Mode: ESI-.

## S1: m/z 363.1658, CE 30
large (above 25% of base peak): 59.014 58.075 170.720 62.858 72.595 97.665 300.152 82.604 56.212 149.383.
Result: Ion formula probably C16H27O9-. Some main peaks are unassigned, so the spectrum may be mixed. The spectrum may be mixed. Retention time: 27.1 min.

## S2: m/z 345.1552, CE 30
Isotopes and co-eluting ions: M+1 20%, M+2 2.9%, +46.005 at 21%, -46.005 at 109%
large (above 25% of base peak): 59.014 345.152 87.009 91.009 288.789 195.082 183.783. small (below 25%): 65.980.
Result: Ion formula C16H25O8-; adduct and structure open. This scan alone may not settle the call. Retention time: 27.1 min.
Annotated peaks: 59.014 = C2H3O2-; 87.009 = C3H3O3-; 195.082 = C14H11O-; 345.152 = C16H25O8- (precursor)

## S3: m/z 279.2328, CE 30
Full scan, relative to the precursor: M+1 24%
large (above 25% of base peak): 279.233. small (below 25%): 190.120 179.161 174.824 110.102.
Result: Ion formula C18H31O2-; adduct and structure open. This scan alone may not settle the call. Retention time: 27.1 min.

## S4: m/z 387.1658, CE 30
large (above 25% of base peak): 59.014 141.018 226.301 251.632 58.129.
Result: Ion formula probably C18H27O9-. This scan alone may not settle the call. Some main peaks are unassigned, so the spectrum may be mixed. The spectrum may be mixed. Retention time: 27.1 min.

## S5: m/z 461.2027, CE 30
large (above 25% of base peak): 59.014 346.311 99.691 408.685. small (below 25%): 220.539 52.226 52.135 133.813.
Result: Ion formula probably C21H33O11-. This scan alone may not settle the call. Some main peaks are unassigned, so the spectrum may be mixed. The spectrum may be mixed. Retention time: 27.1 min.

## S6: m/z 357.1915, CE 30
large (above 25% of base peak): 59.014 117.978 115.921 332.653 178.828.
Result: Ion formula probably C18H29O7-. Some main peaks are unassigned, so the spectrum may be mixed. The spectrum may be mixed. Retention time: 27.1 min.

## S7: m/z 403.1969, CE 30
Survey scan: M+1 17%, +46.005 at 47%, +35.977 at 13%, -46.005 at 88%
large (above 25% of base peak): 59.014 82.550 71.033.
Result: Ion formula C19H31O9-; adduct and structure open. This scan alone may not settle the call. Retention time: 27.1 min.
Annotated peaks: 59.014 = C2H3O2-

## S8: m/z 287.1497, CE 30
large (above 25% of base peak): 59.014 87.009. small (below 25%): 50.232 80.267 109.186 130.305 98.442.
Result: Ion C14H23O6-, likely [M+HCOO]- of C13H22O4; structure open. The spectrum may be mixed. Retention time: 27.1 min.
Annotated peaks: 59.014 = C2H3O2-; 87.009 = C3H3O3-

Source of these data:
Source: Caenorhabditis elegans
Acquired on: Thermo Orbitrap ID-X Tribrid
Study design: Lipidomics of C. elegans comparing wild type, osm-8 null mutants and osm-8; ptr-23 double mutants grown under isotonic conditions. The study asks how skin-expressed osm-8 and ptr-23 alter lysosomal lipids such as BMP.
This injection: material: whole worms (day 1 adults); genotype: wild type; medium: NGM plates with OP50, 51 mM NaCl; method: negative mode lipidomics, C18; time: day 1 adult
Data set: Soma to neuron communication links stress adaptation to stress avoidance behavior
